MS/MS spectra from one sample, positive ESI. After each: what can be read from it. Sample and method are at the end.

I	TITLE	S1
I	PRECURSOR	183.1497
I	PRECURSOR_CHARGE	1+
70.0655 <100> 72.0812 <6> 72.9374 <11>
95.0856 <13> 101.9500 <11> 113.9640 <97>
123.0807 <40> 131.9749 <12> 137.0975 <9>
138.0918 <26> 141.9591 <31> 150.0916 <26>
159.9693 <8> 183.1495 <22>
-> Best ion formula, uncertain: C10H19N2O+. RT 2.3 min.

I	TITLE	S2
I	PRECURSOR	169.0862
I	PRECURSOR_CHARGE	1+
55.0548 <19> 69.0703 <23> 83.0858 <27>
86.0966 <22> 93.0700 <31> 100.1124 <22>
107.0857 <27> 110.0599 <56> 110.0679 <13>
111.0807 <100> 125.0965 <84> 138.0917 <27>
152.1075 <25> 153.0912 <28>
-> Neutral losses: CO2 to 125.0965, C3H2O3 to 83.0858. Fragments with one fitting formula: 125.0965 C8H13O+, 111.0807 C7H11O+, 110.0599 C6H8NO+, 107.0857 C8H11+, 93.0700 C7H9+, 83.0858 C6H11+, 69.0703 C5H9+, 55.0548 C4H7+. No formula scored well. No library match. RT 2.3 min.

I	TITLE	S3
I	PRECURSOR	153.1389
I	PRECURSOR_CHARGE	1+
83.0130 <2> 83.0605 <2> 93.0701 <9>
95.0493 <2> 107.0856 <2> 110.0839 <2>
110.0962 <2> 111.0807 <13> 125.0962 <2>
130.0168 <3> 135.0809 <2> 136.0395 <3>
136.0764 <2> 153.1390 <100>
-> Best ion formula, uncertain: C9H17N2+. This scan alone may not settle the call. RT 2.3 min.

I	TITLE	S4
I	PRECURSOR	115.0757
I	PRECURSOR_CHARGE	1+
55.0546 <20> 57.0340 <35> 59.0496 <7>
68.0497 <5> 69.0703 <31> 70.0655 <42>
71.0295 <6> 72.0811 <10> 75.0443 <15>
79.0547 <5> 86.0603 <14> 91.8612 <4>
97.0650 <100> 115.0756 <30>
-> Neutral losses: H2O to 97.0650, CH2O2 to 69.0703, C2H4O2 to 55.0546. Fragments with one fitting formula: 97.0650 C6H9O+, 86.0603 C4H8NO+, 75.0443 C3H7O2+, 70.0655 C4H8N+, 69.0703 C5H9+, 68.0497 C4H6N+, 59.0496 C3H7O+, 57.0340 C3H5O+, 55.0546 C4H7+. Commonly read as 70.0655 (proline immonium), though other structures fit. No formula scored well. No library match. RT 2.3 min.

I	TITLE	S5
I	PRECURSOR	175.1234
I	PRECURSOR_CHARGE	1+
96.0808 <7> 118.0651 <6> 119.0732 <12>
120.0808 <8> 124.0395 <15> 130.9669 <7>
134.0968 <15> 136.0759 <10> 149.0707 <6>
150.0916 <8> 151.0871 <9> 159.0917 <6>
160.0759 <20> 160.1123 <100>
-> Best ion formula, uncertain: C11H15N2+. RT 2.3 min.

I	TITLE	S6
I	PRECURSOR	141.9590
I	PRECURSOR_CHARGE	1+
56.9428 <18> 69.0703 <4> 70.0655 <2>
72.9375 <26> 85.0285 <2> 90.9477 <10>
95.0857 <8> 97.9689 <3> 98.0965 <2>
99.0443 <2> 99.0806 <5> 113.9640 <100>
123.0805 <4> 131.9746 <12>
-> Reads as iron adduct ion (FeC3H4NO2+). RT 2.3 min.

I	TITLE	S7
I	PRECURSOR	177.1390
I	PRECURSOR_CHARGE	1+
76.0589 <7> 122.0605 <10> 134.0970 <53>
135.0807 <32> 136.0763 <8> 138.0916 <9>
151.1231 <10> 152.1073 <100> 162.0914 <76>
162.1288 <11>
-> Best ion formula, uncertain: C11H17N2+. This scan alone may not settle the call. Some main peaks are unassigned, so the spectrum may be mixed. RT 2.3 min.

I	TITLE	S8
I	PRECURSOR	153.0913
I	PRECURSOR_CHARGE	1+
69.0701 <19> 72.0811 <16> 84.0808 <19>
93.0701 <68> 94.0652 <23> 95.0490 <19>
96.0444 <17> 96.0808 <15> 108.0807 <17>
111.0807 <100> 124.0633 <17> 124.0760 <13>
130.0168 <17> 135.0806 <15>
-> Neutral losses: H2O to 135.0806, C2H2O to 111.0807, C2H4O2 to 93.0701. Fragments with one fitting formula: 135.0806 C9H11O+, 124.0760 C7H10NO+, 111.0807 C7H11O+, 108.0807 C7H10N+, 96.0808 C6H10N+, 96.0444 C5H6NO+, 95.0490 C6H7O+, 94.0652 C6H8N+, 93.0701 C7H9+, 84.0808 C5H10N+, 72.0811 C4H10N+, 69.0701 C5H9+. Commonly read as 84.0808 (lysine or pipecolate immonium), though other structures fit. No formula scored well. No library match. RT 2.4 min.

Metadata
Species: Homo sapiens
MS platform: Q Exactive
Preparation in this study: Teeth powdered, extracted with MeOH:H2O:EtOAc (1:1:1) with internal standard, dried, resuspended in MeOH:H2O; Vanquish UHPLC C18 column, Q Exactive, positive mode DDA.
Run details: method: C18 LC-MS/MS positive mode DDA, Q Exactive; treatment: peroxymonosulfate bleaching; material: tooth crown (enamel and dentin)
Data set: phase 3 300 human teeth samples
Keywords: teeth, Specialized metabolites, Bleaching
